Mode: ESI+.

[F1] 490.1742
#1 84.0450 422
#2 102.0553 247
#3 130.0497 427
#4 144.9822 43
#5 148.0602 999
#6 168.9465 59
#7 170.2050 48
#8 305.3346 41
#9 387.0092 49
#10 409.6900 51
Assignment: Likely magnesium adduct ion: MgC17H30N4O11+. Retention 1.8 min.

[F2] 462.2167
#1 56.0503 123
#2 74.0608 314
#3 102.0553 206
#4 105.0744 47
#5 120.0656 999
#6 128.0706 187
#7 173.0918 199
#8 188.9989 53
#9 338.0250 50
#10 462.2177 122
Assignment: Fragments with one fitting formula: 128.0706 C6H10NO2+, 120.0656 C4H10NO3+, 102.0553 C4H8NO2+. Retention 1.8 min.

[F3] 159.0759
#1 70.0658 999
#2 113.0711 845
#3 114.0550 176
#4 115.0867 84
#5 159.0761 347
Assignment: Ion C6H11N2O3+, likely [M+H]+ of C6H10N2O3; structure open. Retention 1.8 min.
Peak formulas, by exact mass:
- m/z 159.0761 C6H11N2O3+ precursor
- m/z 115.0867 C5H11N2O+
- m/z 114.0550 C5H8NO2+
- m/z 113.0711 C5H9N2O+
- m/z 70.0658 C4H8N+
Structure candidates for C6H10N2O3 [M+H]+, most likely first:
- NC(CCCN=C=O)C(=O)O (in silico) 0.09
- 2-oxo-1,3-diazepane-4-carboxylic acid, O=C1NCCCC(C(=O)O)N1 0.07
- something else 0.84

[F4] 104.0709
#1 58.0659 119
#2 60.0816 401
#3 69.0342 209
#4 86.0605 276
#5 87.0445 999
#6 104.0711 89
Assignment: Likely gamma-Aminobutyric acid, NCCCC(=O)O (C4H9NO2, [M+H]+). Retention 1.8 min.
Peak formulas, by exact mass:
- m/z 104.0711 C4H10NO2+ precursor
- m/z 87.0445 C4H7O2+
- m/z 86.0605 C4H8NO+
- m/z 69.0342 C4H5O+
- m/z 60.0816 C3H10N+
- m/z 58.0659 C3H8N+
Structure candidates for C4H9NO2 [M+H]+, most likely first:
- gamma-Aminobutyric acid, NCCCC(=O)O 0.73
- something else 0.27

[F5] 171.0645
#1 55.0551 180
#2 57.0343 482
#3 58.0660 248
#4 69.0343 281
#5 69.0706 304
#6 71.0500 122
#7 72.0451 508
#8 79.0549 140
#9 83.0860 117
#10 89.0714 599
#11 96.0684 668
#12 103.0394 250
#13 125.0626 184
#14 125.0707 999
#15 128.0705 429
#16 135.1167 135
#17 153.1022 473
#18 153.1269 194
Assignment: Best ion formula, uncertain: C8H11O4+. Another ion of the same compound would help confirm this. Retention 1.8 min.

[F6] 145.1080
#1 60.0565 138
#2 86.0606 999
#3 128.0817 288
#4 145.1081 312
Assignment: Likely 4-guanidinobutanamide, NC(=O)CCCN=C(N)N (C5H12N4O, [M+H]+). Retention 1.8 min.
Peak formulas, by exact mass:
- m/z 145.1081 C5H13N4O+ precursor
- m/z 128.0817 C5H10N3O+
- m/z 86.0606 C4H8NO+ (*CCCC(N)=O)
Structure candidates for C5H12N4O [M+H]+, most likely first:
- 4-guanidinobutanamide, NC(=O)CCCN=C(N)N 0.82
- something else 0.18

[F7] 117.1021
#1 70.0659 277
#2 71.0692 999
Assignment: Ion formula C5H13N2O+; adduct and structure open. Much of the strong signal is not assigned to this ion. Retention 1.9 min.

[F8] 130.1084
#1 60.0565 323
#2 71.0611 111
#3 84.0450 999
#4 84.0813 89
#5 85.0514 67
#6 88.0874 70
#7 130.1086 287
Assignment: Ion C4H12N5+, likely [M+H]+ of C4H11N5; structure open. Much of the strong signal is not assigned to this ion. Retention 1.9 min.

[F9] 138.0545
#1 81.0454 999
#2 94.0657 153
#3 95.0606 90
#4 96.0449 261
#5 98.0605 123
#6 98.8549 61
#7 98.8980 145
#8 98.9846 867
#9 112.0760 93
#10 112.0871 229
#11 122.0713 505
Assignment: Best ion formula, uncertain: C7H8NO2+. Possibly formed in the source. Much of the strong signal is not assigned to this ion. Retention 1.9 min.

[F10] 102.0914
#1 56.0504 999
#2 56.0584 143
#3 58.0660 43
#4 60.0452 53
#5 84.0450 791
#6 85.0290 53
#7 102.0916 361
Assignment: Best ion formula, uncertain: C5H12NO+. Possibly formed in the source. Retention 1.9 min.
Peak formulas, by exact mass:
- m/z 102.0916 C5H12NO+ precursor
- m/z 60.0452 C2H6NO+
- m/z 58.0660 C3H8N+
- m/z 56.0504 C3H6N+

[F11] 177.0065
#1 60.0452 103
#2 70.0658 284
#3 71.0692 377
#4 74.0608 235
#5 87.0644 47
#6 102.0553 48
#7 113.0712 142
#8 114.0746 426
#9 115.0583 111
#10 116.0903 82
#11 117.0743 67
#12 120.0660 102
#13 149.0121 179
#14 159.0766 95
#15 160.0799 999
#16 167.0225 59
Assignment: Precursor loses CO to 149.0121. Retention 1.9 min.

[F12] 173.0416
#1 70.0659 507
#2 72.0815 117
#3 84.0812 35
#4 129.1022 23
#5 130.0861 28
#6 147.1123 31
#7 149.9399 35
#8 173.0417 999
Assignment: No confident match or formula. Retention 1.9 min.

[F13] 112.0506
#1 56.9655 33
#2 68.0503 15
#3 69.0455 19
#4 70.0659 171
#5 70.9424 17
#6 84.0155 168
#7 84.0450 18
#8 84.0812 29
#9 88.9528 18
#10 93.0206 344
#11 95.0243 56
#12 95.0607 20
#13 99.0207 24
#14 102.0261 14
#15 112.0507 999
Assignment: Ion formula C4H6N3O+; adduct and structure open. A better scan would help confirm this. Retention 1.9 min.

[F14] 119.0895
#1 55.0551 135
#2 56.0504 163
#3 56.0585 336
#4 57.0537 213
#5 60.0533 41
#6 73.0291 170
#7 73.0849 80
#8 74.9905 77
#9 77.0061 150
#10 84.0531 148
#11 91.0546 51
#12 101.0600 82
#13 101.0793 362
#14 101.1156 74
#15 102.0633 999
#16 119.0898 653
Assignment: Precursor loses NH3 to 102.0633, H2O to 101.0793, H2O + NH3 to 84.0531. Retention 1.9 min.

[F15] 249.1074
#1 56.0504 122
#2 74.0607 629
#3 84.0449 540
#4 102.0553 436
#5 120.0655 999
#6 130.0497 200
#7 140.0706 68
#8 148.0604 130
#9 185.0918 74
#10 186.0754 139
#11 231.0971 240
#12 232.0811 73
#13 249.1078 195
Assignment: Likely gamma-glutamylthreonine, CC(O)C(NC(=O)CCC(N)C(=O)O)C(=O)O (C9H16N2O6, [M+H]+). Retention 1.9 min.
Peak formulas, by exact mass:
- m/z 249.1078 C9H17N2O6+ precursor
- m/z 232.0811 C9H14NO6+
- m/z 231.0971 C9H15N2O5+
- m/z 185.0918 C8H13N2O3+
- m/z 148.0604 C5H10NO4+ (*C(=O)NC(C(=O)O)C(C)O)
- m/z 140.0706 C7H10NO2+
- m/z 130.0497 C5H8NO3+ (*C(=O)CCC(N)C(=O)O)
- m/z 120.0655 C4H10NO3+ (*NC(C(=O)O)C(C)O)
- m/z 102.0553 C4H8NO2+ (*CCC(N)C(=O)O)
- m/z 84.0449 C4H6NO+
- m/z 74.0607 C3H8NO+
- m/z 56.0504 C3H6N+
Structure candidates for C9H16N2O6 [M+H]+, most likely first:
- gamma-glutamylthreonine, CC(O)C(NC(=O)CCC(N)C(=O)O)C(=O)O 0.77
- something else 0.23

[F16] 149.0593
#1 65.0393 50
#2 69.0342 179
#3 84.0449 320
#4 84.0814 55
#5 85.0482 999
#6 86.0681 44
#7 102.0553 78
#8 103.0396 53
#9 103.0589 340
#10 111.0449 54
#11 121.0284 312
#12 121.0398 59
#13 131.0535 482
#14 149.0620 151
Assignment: Ion C9H9O2+, likely [M+H]+ of C9H8O2; structure open. Much of the strong signal is not assigned to this ion. Retention 1.9 min.

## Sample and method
Instrument: Q Exactive
Run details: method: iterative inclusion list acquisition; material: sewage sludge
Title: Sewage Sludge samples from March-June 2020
